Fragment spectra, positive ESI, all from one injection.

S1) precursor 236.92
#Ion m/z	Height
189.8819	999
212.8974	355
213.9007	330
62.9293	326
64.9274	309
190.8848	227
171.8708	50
Likely inorganic or metal-containing ion. (p = 0.80). Eluted at 7.3 min.

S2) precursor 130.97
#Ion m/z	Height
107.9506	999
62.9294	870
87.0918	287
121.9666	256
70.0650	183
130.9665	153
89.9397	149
Likely inorganic or metal-containing ion. (p = 0.80). Eluted at 7.3 min.

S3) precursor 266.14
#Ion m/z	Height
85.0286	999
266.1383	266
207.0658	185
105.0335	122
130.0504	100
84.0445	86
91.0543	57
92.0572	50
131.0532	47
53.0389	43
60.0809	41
By mass alone: 130.0504 C5H8NO3+, 91.0543 C7H7+, 85.0286 C4H5O2+, 84.0445 C4H6NO+. No confident formula. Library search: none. Eluted at 7.3 min.

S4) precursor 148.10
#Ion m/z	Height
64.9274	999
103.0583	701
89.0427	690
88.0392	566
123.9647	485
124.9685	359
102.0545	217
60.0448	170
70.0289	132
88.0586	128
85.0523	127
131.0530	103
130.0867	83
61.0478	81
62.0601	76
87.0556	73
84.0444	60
No confident formula. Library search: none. Eluted at 7.3 min.

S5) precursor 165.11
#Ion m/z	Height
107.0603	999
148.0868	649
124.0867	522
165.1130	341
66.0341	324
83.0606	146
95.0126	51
By mass alone: 83.0606 C4H7N2+. No confident formula. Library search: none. Eluted at 7.3 min.

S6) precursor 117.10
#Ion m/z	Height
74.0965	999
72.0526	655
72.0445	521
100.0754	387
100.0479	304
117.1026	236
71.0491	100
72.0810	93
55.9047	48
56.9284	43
By mass alone: 100.0754 C5H10NO+. No confident formula. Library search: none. Eluted at 7.3 min.

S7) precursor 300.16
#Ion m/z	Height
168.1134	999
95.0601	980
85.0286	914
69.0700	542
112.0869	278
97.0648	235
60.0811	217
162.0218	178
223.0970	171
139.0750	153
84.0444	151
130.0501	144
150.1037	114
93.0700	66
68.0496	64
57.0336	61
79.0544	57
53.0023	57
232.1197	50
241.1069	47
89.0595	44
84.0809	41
By mass alone: 168.1134 C8H14N3O+, 130.0501 C5H8NO3+, 112.0869 C5H10N3+, 97.0648 C6H9O+, 95.0601 C5H7N2+, 93.0700 C7H9+, 85.0286 C4H5O2+, 84.0444 C4H6NO+, 79.0544 C6H7+, 69.0700 C5H9+, 68.0496 C4H6N+, 60.0811 C3H10N+, 57.0336 C3H5O+. No confident formula. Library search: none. Eluted at 7.4 min.

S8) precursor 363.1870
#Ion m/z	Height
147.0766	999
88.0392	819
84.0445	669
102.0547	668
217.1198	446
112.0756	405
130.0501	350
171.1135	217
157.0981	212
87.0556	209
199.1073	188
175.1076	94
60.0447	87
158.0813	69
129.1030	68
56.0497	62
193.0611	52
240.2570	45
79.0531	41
By mass alone: 158.0813 C7H12NO3+, 147.0766 C5H11N2O3+, 130.0501 C5H8NO3+, 112.0756 C6H10NO+, 102.0547 C4H8NO2+, 88.0392 C3H6NO2+, 87.0556 C3H7N2O+, 84.0445 C4H6NO+, 60.0447 C2H6NO+, 56.0497 C3H6N+. No confident formula. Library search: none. Eluted at 7.4 min.

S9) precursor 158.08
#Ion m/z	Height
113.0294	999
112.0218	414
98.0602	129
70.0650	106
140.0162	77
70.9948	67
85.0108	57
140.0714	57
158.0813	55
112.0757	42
By mass alone: 98.0602 C5H8NO+, 70.0650 C4H8N+. No confident formula. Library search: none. Eluted at 7.4 min.

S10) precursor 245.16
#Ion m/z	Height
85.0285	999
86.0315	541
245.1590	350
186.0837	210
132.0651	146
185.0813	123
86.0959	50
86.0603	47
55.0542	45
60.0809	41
By mass alone: 132.0651 C5H10NO3+. No confident formula. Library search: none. Eluted at 7.4 min.

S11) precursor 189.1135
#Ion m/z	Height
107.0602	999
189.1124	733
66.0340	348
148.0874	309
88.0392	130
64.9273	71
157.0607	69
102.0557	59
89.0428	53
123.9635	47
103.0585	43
By mass alone: 107.0602 C6H7N2+, 66.0340 C4H4N+. No confident formula. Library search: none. Eluted at 7.4 min.

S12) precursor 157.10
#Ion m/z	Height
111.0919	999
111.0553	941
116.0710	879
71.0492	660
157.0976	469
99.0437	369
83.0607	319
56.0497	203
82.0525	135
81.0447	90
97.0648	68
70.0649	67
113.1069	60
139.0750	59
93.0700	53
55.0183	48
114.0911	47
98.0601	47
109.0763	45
By mass alone: 93.0700 C7H9+. No confident formula. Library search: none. Eluted at 7.4 min.

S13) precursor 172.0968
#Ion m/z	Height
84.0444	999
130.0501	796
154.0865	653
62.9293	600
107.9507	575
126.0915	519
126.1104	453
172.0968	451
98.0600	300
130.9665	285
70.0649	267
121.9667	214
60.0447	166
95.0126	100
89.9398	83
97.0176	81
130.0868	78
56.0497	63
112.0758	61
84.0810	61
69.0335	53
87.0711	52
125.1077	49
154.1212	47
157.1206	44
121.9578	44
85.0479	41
By mass alone: 154.0865 C8H12NO2+, 130.0868 C6H12NO2+, 130.0501 C5H8NO3+, 126.0915 C7H12NO+, 112.0758 C6H10NO+, 98.0600 C5H8NO+, 84.0810 C5H10N+, 84.0444 C4H6NO+, 70.0649 C4H8N+, 69.0335 C4H5O+, 60.0447 C2H6NO+, 56.0497 C3H6N+. No confident formula. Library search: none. Eluted at 7.4 min.

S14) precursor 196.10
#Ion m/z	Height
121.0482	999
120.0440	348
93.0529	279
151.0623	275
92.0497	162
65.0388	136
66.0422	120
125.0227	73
No confident formula. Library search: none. Eluted at 7.4 min.

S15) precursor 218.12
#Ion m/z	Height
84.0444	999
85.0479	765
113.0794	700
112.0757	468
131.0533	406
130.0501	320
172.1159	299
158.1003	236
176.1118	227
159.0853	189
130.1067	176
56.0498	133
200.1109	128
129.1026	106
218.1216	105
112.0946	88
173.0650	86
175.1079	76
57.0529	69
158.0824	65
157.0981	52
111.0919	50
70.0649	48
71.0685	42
By mass alone: 112.0757 C6H10NO+, 84.0444 C4H6NO+, 56.0498 C3H6N+. No confident formula. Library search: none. Eluted at 7.4 min.

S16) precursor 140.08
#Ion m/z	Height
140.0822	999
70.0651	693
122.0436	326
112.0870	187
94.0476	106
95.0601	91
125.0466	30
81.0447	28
By mass alone: 112.0870 C5H10N3+, 95.0601 C5H7N2+, 70.0651 C4H8N+. No confident formula. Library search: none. Eluted at 7.4 min.

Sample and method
Organism or sample type: Homo sapiens
Mass spectrometer: Q Exactive
Sample: method: pHILIC, Q Exactive, positive mode MS/MS; smoking: NonSmoker; material: urine; extract: chloroform/methanol/water (1:3:1); clinical group: resistant hypertension patients
Data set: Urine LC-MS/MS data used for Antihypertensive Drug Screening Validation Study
